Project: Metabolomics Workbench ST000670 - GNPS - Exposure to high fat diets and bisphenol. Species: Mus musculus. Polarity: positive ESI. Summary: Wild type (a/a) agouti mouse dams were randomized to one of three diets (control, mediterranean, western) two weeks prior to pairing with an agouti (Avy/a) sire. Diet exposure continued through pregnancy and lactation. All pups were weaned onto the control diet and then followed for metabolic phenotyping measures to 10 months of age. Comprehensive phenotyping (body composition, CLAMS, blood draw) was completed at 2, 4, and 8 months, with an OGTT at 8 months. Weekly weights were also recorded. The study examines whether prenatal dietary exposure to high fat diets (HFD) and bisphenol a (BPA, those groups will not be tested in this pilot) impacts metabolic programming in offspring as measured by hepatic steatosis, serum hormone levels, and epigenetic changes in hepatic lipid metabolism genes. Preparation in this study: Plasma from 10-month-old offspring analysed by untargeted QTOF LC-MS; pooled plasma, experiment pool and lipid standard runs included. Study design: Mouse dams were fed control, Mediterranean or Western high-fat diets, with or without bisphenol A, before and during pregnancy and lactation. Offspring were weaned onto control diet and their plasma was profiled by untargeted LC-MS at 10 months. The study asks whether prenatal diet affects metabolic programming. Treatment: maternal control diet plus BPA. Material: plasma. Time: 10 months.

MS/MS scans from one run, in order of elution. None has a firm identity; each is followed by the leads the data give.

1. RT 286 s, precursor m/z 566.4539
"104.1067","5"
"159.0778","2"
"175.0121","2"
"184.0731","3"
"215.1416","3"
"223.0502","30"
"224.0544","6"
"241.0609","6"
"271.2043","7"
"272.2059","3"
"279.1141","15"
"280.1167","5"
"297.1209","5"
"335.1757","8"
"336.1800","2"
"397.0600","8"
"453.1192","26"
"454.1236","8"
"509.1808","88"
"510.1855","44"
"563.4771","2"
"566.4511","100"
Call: Best ion formula, uncertain: C30H65NO6P+.

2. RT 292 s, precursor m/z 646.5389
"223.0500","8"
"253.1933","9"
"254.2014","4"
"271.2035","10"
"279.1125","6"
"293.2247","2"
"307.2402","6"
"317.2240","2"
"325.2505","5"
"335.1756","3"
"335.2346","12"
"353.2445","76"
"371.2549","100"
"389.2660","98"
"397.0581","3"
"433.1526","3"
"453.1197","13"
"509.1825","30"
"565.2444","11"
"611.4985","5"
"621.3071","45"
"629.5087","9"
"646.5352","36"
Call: C40H72NO5+; most likely C40H68O5 as [M+NH4]+. No structure assigned.

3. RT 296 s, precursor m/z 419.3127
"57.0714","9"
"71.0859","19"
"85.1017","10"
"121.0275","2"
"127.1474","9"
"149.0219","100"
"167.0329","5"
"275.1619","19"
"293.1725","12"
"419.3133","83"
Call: [M+H]+ of C26H42O4; a weak lead is Diisononyl phthalate, CC(C)CCCCCCOC(=O)c1ccccc1C(=O)OCCCCCCC(C)C or something close to it.
Ranked candidates for C26H42O4 [M+H]+: Diisononyl phthalate, CC(C)CCCCCCOC(=O)c1ccccc1C(=O)OCCCCCCC(C)C: 65%; Bis(3,5,5-trimethylhexyl) phthalate, CC(CCOC(=O)c1ccccc1C(=O)OCCC(C)CC(C)(C)C)CC(C)(C)C: 8%; none of these: 27%
Peak assignments: m/z 419.3133 C26H43O4+ (precursor); m/z 293.1725 C17H25O4+; m/z 275.1619 C17H23O3+; m/z 167.0329 C8H7O4+; m/z 149.0219 C8H5O3+; m/z 127.1474 C9H19+; m/z 85.1017 C6H13+; m/z 71.0859 C5H11+

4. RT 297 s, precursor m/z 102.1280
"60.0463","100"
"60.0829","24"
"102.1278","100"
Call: Best ion formula, uncertain: C6H16N+.

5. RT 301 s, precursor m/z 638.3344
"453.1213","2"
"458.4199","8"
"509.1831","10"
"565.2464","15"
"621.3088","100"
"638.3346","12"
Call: Best ion formula, uncertain: C33H54NO7P2+.
Ranked candidates for C33H50O7P2 [M+NH4]+: CC(C)(C)c1ccc(OP2OCC3(CO2)COP(=O)(Oc2ccc(C(C)(C)C)cc2C(C)(C)C)OC3)c(C(C)(C)C)c1: 39%; none of these: 61%
Peak assignments: m/z 638.3346 C33H54NO7P2+ (precursor); m/z 621.3088 C33H51O7P2+ (NH3 lost); m/z 565.2464 C29H43O7P2+ (C4H11N lost); m/z 509.1831 C25H35O7P2+

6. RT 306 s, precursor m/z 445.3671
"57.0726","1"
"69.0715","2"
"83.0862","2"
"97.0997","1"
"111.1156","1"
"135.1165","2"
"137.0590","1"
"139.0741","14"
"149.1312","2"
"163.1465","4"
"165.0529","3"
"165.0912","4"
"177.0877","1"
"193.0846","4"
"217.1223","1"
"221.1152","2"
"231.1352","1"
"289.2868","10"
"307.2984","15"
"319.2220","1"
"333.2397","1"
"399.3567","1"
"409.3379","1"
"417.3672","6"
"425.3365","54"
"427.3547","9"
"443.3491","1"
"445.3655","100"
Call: The ion is C29H49O3+.

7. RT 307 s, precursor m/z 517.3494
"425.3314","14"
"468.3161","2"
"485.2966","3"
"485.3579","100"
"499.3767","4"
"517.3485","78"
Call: Best ion formula, uncertain: C29H50NaO6+. This ion alone may not settle the call.

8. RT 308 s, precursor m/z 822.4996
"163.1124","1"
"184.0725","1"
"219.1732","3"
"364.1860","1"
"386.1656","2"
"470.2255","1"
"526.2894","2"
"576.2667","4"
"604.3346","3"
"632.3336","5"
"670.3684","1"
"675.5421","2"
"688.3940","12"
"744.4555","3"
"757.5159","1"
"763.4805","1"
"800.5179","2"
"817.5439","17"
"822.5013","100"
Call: Best ion formula, uncertain: C48H69N3NaO7+. This ion alone may not settle the call.
Peak assignments: m/z 822.5013 C48H69N3NaO7+ (precursor); m/z 757.5159 C47H69N2O6+ (CNNaO lost); m/z 219.1732 C15H23O+; m/z 184.0725 C10H11NNaO+; m/z 163.1124 C11H15O+

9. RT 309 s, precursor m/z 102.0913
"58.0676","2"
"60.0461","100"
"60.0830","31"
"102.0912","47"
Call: Best ion formula, uncertain: C5H12NO+.

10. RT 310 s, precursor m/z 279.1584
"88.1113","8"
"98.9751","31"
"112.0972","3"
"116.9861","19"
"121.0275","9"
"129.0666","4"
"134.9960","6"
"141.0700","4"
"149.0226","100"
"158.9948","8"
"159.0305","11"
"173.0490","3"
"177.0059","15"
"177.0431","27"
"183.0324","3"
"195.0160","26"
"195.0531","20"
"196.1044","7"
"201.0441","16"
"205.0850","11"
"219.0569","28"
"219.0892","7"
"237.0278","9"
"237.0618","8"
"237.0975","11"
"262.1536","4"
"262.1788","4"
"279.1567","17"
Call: The ion is C16H23O4+. May be an in-source fragment.

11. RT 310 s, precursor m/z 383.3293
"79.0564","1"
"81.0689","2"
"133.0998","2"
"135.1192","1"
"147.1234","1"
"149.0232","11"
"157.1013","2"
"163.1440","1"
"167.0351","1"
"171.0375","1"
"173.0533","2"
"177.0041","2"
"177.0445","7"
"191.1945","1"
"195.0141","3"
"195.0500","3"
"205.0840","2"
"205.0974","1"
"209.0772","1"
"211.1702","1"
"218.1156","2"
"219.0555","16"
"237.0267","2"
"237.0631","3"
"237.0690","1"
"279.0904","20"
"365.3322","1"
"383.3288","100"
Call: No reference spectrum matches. No formula scored well. Fragments with one fitting formula: 157.1013 C12H13+, 147.1234 C5H15N4O+.

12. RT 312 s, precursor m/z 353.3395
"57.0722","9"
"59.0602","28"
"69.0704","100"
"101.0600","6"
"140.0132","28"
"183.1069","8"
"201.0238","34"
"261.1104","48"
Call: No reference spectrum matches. No formula scored well. Fragments with one fitting formula: 101.0600 C5H9O2+, 69.0704 C5H9+, 59.0602 C2H7N2+.

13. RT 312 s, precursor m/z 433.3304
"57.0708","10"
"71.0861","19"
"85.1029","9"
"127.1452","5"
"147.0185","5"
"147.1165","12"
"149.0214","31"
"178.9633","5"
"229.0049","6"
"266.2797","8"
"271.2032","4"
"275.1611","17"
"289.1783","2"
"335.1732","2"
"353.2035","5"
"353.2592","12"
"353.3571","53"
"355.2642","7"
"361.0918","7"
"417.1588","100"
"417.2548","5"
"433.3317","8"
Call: Best ion formula, uncertain: C27H45O4+. The call may need more than this one scan. Much of the strong signal is not assigned to this ion.

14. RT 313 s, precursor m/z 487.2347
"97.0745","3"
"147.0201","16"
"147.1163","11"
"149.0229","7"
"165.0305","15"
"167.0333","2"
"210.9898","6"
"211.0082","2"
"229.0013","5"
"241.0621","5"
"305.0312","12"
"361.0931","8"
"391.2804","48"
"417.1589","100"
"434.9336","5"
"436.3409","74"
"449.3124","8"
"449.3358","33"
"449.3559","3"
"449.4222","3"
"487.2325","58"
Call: Best ion formula, uncertain: C24H41O6P2+. A better scan would help confirm this.

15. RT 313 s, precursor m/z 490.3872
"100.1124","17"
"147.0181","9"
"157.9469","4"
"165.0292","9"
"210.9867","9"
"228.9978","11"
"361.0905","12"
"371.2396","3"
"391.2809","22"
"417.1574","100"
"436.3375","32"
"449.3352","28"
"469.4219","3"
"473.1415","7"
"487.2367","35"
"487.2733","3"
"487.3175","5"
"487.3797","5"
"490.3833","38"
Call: Best ion formula, uncertain: C30H52NO4+. A better scan would help confirm this. Much of the strong signal is not assigned to this ion.

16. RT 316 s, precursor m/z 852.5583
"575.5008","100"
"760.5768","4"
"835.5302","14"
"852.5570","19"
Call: C43H83NO13P+; most likely C43H79O13P as [M+NH4]+. No structure assigned.
Peak assignments: m/z 852.5570 C43H83NO13P+ (precursor); m/z 835.5302 C43H80O13P+ (NH3 lost); m/z 575.5008 C37H67O4+

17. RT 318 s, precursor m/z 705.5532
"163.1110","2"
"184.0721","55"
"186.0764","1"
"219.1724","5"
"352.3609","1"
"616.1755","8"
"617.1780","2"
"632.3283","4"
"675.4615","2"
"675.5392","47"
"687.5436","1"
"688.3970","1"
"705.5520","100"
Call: Best ion formula, uncertain: C38H78N2O7P+.
Peak assignments: m/z 705.5520 C38H78N2O7P+ (precursor); m/z 675.5392 C37H76N2O6P+ (CH2O lost); m/z 219.1724 C15H23O+; m/z 184.0721 C5H15NO4P+

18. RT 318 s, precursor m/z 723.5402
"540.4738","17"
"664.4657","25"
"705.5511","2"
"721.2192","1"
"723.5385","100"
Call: A weak lead: SM 34:2;O2, C39H77N2O6P, [M+Na]+.
Peak assignments: m/z 723.5385 C39H77N2NaO6P+ (precursor); m/z 664.4657 C36H68NNaO6P+ (C3H9N lost)

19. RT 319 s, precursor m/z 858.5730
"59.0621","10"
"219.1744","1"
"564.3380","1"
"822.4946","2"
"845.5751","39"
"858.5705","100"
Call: Best ion formula, uncertain: C50H76N5O7+. This ion alone may not settle the call.
